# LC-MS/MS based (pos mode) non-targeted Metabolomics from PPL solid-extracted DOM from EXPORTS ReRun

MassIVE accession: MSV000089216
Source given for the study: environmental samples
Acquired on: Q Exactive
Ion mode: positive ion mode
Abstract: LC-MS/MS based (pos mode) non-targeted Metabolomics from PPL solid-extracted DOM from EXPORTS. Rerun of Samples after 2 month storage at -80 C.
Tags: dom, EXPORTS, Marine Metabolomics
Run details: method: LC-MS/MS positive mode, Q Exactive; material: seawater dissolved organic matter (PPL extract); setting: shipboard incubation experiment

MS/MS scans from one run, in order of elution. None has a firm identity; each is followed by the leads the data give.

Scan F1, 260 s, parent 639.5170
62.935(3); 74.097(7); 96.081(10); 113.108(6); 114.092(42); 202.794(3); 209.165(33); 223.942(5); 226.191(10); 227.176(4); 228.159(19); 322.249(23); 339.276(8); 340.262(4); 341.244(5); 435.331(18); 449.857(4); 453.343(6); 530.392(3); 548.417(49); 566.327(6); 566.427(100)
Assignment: By mass alone: 114.092 C6H12NO+, 113.108 C6H13N2+, 96.081 C6H10N+.

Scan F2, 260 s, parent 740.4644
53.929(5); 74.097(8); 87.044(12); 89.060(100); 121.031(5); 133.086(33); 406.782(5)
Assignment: [M+NH4]+ of C32H66O17, probably HO-PEG16-OH, OCCOCCOCCOCCOCCOCCOCCOCCOCCOCCOCCOCCOCCOCCOCCOCCO. Estimated probability 0.82.
Possible structures for C32H66O17 [M+NH4]+ (probability): 0.82 HO-PEG16-OH, OCCOCCOCCOCCOCCOCCOCCOCCOCCOCCOCCOCCOCCOCCOCCOCCO; 0.18 other
Peak formulas, by exact mass: 87.044: C4H7O2+; 89.060: C4H9O2+ (*CCOCCO); 133.086: C6H13O3+ (*CCOCCOCCO)

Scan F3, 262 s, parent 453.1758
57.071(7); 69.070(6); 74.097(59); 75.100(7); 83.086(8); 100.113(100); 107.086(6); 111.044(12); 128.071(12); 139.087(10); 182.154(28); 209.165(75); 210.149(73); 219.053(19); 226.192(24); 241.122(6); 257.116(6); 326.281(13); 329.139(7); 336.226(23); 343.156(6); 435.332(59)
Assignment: Tentative composition C22H29O10+. A better scan would help confirm this. Some main peaks are unassigned, so the spectrum may be mixed.

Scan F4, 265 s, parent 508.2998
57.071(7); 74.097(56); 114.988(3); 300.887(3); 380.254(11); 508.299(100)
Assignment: Ion C24H43N3NaO7+, likely [M+Na]+ of C24H43N3O7; structure open. This ion alone may not settle the call. Estimated probability 0.83.
Peak formulas, by exact mass: 57.071: C4H9+; 74.097: C4H12N+; 380.254: C18H35N3NaO4+ (C6H8O3 lost); 508.299: C24H43N3NaO7+ (precursor)

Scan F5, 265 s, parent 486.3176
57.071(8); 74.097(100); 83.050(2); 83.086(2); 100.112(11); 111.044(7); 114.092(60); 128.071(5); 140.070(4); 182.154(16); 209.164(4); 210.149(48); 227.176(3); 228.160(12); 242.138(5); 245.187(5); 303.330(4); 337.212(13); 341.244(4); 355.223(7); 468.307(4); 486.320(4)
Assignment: Tentatively O=C(O)CCCCCNC(=O)CCCCCNC(=O)CCCCCNC(=O)CCCCC(=O)O (C24H43N3O7, [M+H]+). Class: Carboxylic acids and derivatives. Estimated probability 0.52.
Possible structures for C24H43N3O7 [M+H]+ (probability): 0.52 O=C(O)CCCCCNC(=O)CCCCCNC(=O)CCCCCNC(=O)CCCCC(=O)O; 0.03 O=C(O)CCCCCNC(=O)CCCCC(=O)NCCCCCCNC(=O)CCCCC(=O)O (in silico); 0.45 other
Peak formulas, by exact mass: 57.071: C4H9+; 74.097: C4H12N+; 100.112: C6H14N+; 111.044: C6H7O2+; 114.092: C6H12NO+; 128.071: C6H10NO2+; 182.154: C11H20NO+; 210.149: C12H20NO2+; 228.160: C12H22NO3+; 245.187: C12H25N2O3+; 337.212: C18H29N2O4+ (C6H15NO3 lost); 341.244: C18H33N2O4+ (C6H11NO3 lost); 355.223: C18H31N2O5+ (C6H13NO2 lost); 486.320: C24H44N3O7+ (precursor)

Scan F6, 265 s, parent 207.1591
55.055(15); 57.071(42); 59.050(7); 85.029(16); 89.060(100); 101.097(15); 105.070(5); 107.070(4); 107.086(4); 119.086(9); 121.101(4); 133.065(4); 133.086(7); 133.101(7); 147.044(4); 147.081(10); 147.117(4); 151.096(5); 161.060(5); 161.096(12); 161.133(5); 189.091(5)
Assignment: Likely Triethylene glycol monobutyl ether, CCCCOCCOCCOCCO or a close isomer (C10H22O4, [M+H]+). Estimated probability 0.74.
Possible structures for C10H22O4 [M+H]+ (probability): 0.50 Triethylene glycol monobutyl ether, CCCCOCCOCCOCCO; 0.50 other
Peak formulas, by exact mass: 55.055: C4H7+ (C6H16O4 lost); 57.071: C4H9+ (C6H14O4 lost); 59.050: C3H7O+ (C7H16O3 lost); 85.029: C4H5O2+ (C6H18O2 lost); 89.060: C4H9O2+ (C6H14O2 lost); 101.097: C6H13O+ (C4H10O3 lost); 105.070: C8H9+ (C2H14O4 lost); 119.086: C9H11+ (CH12O4 lost); 133.086: C6H13O3+ (C4H10O lost); 151.096: C6H15O4+ (C4H8 lost)

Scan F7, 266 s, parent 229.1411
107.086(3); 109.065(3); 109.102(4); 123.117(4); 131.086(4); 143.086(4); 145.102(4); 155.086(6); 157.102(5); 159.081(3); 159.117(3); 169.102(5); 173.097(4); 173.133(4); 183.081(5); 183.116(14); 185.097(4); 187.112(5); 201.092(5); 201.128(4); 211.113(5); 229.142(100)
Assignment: The ion is C10H22NaO4+. This ion alone may not settle the call.

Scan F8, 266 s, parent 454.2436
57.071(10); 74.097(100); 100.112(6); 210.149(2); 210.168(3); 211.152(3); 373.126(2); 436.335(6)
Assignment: Ranked ion formulas (unconfirmed): C23H36NO8+ (44% of fragment height). By mass alone: 100.112 C6H14N+, 74.097 C4H12N+.

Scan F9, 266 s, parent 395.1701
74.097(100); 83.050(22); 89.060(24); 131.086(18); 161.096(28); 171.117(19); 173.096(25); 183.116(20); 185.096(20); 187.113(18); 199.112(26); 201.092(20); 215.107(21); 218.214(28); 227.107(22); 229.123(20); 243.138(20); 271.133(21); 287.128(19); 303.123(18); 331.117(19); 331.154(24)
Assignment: Tentative composition C20H27O8+. Estimated probability 0.84.
Peak formulas, by exact mass: 83.050: C5H7O+; 89.060: C4H9O2+; 131.086: C10H11+; 161.096: C11H13O+; 171.117: C13H15+; 173.096: C12H13O+; 185.096: C13H13O+; 187.113: C13H15O+; 199.112: C14H15O+ (C6H12O7 lost); 201.092: C13H13O2+ (C7H14O6 lost); 215.107: C14H15O2+ (C6H12O6 lost); 227.107: C15H15O2+ (C5H12O6 lost); 229.123: C15H17O2+ (C5H10O6 lost); 243.138: C16H19O2+ (C4H8O6 lost); 271.133: C17H19O3+ (C3H8O5 lost); 287.128: C17H19O4+ (C3H8O4 lost); 303.123: C17H19O5+ (C3H8O3 lost); 331.154: C19H23O5+ (CH2O2 + H2O lost)

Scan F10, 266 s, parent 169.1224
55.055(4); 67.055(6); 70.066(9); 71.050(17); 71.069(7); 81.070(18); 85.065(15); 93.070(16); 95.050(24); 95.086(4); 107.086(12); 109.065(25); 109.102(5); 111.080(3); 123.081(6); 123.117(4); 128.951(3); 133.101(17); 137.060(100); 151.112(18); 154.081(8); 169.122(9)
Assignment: Ion C10H17O2+, likely [M+H]+ of C10H16O2; structure open. Estimated probability 0.93.
Peak formulas, by exact mass: 67.055: C5H7+ (C5H10O2 lost); 71.050: C4H7O+ (C6H10O lost); 81.070: C6H9+ (C4H8O2 lost); 85.065: C5H9O+ (C5H8O lost); 93.070: C7H9+ (C3H8O2 lost); 95.050: C6H7O+ (C4H10O lost); 107.086: C8H11+ (C2H6O2 lost); 109.065: C7H9O+ (C3H8O lost); 109.102: C8H13+ (C2H4O2 lost); 123.081: C8H11O+ (C2H6O lost); 133.101: C10H13+ (2 H2O lost); 151.112: C10H15O+ (H2O lost); 169.122: C10H17O2+ (precursor)

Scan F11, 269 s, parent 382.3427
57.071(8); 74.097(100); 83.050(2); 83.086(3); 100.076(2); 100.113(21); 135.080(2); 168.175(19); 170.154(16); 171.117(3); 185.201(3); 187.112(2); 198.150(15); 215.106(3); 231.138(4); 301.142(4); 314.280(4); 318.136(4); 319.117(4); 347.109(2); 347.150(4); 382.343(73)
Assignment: Ion C22H44N3O2+, likely [M+H]+ of C22H43N3O2; structure open. Estimated probability 0.71.
Peak formulas, by exact mass: 57.071: C4H9+; 74.097: C4H12N+; 100.113: C6H14N+; 168.175: C11H22N+; 170.154: C10H20NO+; 198.150: C11H20NO2+ (C11H24N2 lost); 382.343: C22H44N3O2+ (precursor)

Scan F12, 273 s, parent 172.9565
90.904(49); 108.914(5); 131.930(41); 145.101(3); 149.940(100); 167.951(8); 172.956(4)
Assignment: Likely inorganic or metal-containing ion. Estimated probability 0.80.

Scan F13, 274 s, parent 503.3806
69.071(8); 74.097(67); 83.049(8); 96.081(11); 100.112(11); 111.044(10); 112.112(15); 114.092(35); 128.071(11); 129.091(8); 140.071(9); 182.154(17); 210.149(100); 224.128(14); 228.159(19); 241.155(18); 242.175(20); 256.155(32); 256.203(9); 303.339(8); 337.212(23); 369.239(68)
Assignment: By mass alone: 140.071 C7H10NO2+, 129.091 C7H13O2+, 128.071 C6H10NO2+, 114.092 C6H12NO+, 112.112 C7H14N+, 111.044 C6H7O2+, 100.112 C6H14N+, 96.081 C6H10N+, 83.049 C5H7O+.

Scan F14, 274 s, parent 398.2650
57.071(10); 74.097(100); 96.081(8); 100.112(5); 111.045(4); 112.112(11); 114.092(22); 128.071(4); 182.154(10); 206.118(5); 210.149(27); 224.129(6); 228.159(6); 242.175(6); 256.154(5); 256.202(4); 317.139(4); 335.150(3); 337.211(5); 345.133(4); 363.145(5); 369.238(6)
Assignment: Tentative composition C20H36N3O5+. Estimated probability 0.84.
Peak formulas, by exact mass: 57.071: C4H9+; 74.097: C4H12N+; 96.081: C6H10N+; 100.112: C6H14N+; 112.112: C7H14N+; 114.092: C6H12NO+; 182.154: C11H20NO+; 206.118: C12H16NO2+ (C8H20N2O3 lost); 210.149: C12H20NO2+ (C8H16N2O3 lost); 224.129: C12H18NO3+ (C8H18N2O2 lost); 228.159: C12H22NO3+ (C8H14N2O2 lost); 242.175: C13H24NO3+ (C7H12N2O2 lost); 256.154: C13H22NO4+ (C7H14N2O lost); 256.202: C13H26N3O2+ (C7H10O3 lost)

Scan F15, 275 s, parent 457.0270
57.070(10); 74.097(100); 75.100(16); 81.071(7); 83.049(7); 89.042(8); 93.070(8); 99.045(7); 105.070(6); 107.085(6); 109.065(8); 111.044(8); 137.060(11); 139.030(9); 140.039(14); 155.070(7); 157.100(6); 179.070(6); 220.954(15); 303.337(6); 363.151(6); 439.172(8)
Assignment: By mass alone: 155.070 C8H11O3+, 137.060 C8H9O2+, 111.044 C6H7O2+, 109.065 C7H9O+, 107.085 C8H11+, 105.070 C8H9+, 99.045 C5H7O2+, 93.070 C7H9+, 83.049 C5H7O+, 74.097 C4H12N+, 57.070 C4H9+.
